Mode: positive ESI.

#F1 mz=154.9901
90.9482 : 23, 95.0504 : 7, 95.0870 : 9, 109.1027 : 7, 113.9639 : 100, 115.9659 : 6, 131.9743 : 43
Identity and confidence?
Probably not a sample metabolite as such: iron adduct ion, FeC4H7N2O+. Confidence 0.92. RT 294 s.

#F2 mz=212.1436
83.0229 : 5, 88.0771 : 13, 91.0547 : 100 "C7H7+", 92.0589 : 10, 99.9879 : 4, 120.0821 : 10 "C8H10N+ (C7H8 lost)", 181.1030 : 7, 212.1433 : 52 "precursor"
Identity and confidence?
Tentatively dibemethine, CN(Cc1ccccc1)Cc1ccccc1 (C15H17N, [M+H]+). A better scan would help confirm this. Confidence 0.69. RT 156 s.
Possible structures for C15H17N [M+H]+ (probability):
- dibemethine, CN(Cc1ccccc1)Cc1ccccc1, p=0.69
- none of these, p=0.31

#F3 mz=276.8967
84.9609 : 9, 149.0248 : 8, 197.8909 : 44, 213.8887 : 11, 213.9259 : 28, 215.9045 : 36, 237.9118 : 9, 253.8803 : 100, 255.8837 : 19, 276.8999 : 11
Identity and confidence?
Likely inorganic or metal-containing ion. Confidence 0.80. RT 35 s.

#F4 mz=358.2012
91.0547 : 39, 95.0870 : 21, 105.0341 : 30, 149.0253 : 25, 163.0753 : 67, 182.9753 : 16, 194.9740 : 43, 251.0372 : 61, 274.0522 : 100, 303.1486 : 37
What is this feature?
Best ion formula, uncertain: C21H28NO4+. RT 324 s.

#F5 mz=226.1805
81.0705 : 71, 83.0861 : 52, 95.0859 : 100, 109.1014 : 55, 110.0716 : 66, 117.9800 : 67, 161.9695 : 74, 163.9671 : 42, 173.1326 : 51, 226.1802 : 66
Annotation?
The ion is C13H24NO2+. A better scan would help confirm this. RT 351 s.

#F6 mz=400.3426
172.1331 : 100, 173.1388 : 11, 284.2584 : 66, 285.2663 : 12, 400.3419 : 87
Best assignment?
Candidate ion formulas, none certain: C23H46NO4+, score 0.74. The first would be C23H45NO4 as [M+H]+. Under C23H46NO4+: fragments: 284.2584 C17H34NO2+, 172.1331 C9H18NO2+. RT 308 s.

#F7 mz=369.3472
85.0765 : 100 "C4H9N2+", 91.0586 : 5, 95.0866 : 5 "C7H11+", 127.0402 : 5, 129.0558 : 4, 147.0666 : 5, 353.3462 : 5
What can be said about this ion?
Best ion formula, uncertain: C22H45N2O2+. Confidence 0.62. RT 368 s.
Possible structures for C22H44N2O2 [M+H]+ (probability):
- CCCCCCCCCCCCCCCCCC(=O)NCCCC(N)=O (in silico), p=0.17
- none of these, p=0.83

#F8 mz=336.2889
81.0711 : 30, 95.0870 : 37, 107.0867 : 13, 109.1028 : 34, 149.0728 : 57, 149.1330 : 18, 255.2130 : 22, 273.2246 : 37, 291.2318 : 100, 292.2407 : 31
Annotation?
Mass differences fit C2H7N to 291.2318. Fragments with one fitting formula: 149.1330 C11H17+. RT 329 s.

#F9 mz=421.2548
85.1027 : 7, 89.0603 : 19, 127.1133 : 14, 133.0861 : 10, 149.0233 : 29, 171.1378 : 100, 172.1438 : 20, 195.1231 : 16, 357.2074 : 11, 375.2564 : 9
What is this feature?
Fragments with one fitting formula: 133.0861 C6H13O3+, 89.0603 C4H9O2+. Often a marker: 89.0603 (polyethylene glycol unit); isomers are possible. RT 344 s.

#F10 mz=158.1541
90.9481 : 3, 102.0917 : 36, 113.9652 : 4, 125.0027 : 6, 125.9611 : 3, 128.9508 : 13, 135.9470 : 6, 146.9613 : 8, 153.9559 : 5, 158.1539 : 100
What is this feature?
Best ion formula, uncertain: C9H20NO+. RT 241 s.

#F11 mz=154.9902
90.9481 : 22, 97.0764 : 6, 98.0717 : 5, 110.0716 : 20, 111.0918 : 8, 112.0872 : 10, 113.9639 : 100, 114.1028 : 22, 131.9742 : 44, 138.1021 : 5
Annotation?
Probably not a sample metabolite as such: iron adduct ion, FeC4H7N2O+. Confidence 0.95. RT 338 s.

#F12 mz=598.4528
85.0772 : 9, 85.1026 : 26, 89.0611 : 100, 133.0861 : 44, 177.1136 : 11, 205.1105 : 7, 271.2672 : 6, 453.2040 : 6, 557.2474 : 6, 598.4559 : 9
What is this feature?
The ion is C30H64NO10+. A better scan would help confirm this. RT 347 s.

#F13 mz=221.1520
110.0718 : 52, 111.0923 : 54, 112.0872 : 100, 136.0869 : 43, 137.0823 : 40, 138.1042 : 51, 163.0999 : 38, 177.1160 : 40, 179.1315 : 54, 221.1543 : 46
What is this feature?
Fragments with one fitting formula: 137.0823 C6H9N4+, 136.0869 C7H10N3+, 112.0872 C5H10N3+, 110.0718 C5H8N3+. Often a marker: 110.0718 (histidine immonium); isomers are possible. RT 397 s.

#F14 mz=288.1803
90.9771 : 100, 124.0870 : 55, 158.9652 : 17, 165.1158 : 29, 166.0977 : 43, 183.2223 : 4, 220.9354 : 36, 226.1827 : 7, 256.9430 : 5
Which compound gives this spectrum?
Fragments with one fitting formula: 166.0977 C8H12N3O+, 124.0870 C6H10N3+. RT 254 s.

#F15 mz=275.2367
81.0705 : 6 "C6H9+", 95.0860 : 11 "C7H11+", 109.1027 : 6, 111.0809 : 8 "C7H11O+", 123.0806 : 46 "C8H11O+", 137.0961 : 10 "C9H13O+", 165.1296 : 13, 201.1640 : 4 "C15H21+ (C4H10O lost)", 257.2258 : 7, 275.2367 : 100 "precursor"
Annotation?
Likely formula C19H30O ([M+H]+, ion C19H31O+). A better scan would help confirm this. Confidence 0.89. RT 351 s.
Possible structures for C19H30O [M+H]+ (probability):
- CC1(C)CCCC2(C)C1CCC1CC3CC12CCC3=O, p=0.10
- CC1=CC(=O)C2CCC3C(C)(C)CCCC3(C)C2CC1, p=0.04
- none of these, p=0.86

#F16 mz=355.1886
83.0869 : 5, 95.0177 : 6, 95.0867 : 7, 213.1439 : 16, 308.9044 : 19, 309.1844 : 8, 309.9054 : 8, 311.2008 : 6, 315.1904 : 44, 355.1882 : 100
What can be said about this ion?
Best ion formula, uncertain: C20H28NaO4+. Another ion of the same compound would help confirm this. RT 315 s.

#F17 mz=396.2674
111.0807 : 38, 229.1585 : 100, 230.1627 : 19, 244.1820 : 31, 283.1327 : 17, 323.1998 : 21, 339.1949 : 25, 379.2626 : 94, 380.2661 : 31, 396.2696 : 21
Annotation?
Fragments with one fitting formula: 111.0807 C7H11O+. RT 349 s.

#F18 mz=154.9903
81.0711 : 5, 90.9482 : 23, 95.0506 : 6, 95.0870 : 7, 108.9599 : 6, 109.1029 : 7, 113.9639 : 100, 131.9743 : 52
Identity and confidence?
Probably not a sample metabolite as such: iron adduct ion, FeC4H7N2O+. Confidence 0.92. RT 261 s.

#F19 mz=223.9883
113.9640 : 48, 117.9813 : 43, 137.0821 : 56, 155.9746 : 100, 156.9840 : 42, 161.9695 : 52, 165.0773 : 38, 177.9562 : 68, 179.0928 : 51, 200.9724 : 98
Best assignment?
Likely inorganic or metal-containing ion. A better scan would help confirm this. Confidence 0.78. RT 411 s.

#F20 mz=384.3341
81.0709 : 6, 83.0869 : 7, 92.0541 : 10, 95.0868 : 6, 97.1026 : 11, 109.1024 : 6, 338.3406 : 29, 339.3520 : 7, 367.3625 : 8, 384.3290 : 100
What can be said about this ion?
Unknown. RT 367 s.

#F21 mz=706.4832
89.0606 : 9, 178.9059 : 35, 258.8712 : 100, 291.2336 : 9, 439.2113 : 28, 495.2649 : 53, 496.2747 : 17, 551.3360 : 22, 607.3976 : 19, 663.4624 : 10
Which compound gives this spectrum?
Fragments with one fitting formula: 89.0606 C4H9O2+. RT 381 s.

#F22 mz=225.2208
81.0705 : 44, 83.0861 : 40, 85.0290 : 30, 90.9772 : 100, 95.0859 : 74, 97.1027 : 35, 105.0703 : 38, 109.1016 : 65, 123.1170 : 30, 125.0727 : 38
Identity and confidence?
Likely formula C15H28O ([M+H]+, ion C15H29O+). RT 314 s.

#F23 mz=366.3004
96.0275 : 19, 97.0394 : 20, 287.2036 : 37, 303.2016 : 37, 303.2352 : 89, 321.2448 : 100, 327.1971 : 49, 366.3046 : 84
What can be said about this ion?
Mass differences fit C2H7N to 321.2448. Fragments with one fitting formula: 97.0394 C4H5N2O+. RT 303 s.

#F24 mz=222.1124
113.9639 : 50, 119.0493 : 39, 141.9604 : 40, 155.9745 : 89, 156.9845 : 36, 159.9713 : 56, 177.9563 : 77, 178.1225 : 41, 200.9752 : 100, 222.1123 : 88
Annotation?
The ion is C12H16NO3+. A better scan would help confirm this. Much of the strong signal is not assigned to this ion. RT 288 s.

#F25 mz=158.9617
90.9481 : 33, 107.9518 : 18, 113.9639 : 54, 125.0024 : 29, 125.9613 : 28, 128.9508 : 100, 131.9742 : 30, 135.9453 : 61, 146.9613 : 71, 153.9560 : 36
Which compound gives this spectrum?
Likely inorganic or metal-containing ion. Confidence 0.80. RT 231 s.

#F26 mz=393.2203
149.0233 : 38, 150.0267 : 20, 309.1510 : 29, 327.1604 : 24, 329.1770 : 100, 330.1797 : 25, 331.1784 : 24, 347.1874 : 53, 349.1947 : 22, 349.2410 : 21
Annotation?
Probably not a sample metabolite as such: calcium adduct ion, CaC15H37N4O3S+. Confidence 0.57. RT 352 s.

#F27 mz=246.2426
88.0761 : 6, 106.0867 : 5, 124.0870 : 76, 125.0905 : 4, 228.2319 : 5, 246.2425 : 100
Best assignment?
The ion is C14H32NO2+. RT 226 s.

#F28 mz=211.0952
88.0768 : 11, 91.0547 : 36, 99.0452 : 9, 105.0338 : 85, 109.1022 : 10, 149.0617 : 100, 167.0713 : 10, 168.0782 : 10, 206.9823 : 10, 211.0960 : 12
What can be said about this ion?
The ion is C11H15O4+. RT 172 s.

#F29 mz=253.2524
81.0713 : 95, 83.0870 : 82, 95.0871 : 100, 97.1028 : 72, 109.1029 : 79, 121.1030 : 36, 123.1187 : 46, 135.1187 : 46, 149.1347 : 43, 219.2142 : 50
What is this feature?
Best ion formula, uncertain: C17H33O+. This spectrum alone may not be enough to confirm it. Much of the strong signal is not assigned to this ion. RT 330 s.

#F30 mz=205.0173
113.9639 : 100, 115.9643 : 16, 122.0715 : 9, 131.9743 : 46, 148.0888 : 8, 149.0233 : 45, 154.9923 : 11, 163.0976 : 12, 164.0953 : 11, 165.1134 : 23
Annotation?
Probably not a sample metabolite as such: iron adduct ion, FeC7H9N4+. Confidence 0.77. RT 344 s.

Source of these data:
Organism: Homo sapiens
Instrument: Q Exactive
Preparation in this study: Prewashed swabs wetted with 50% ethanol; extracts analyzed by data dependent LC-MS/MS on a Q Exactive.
Material: skin and surface swab
Extract: 50% ethanol swab
Data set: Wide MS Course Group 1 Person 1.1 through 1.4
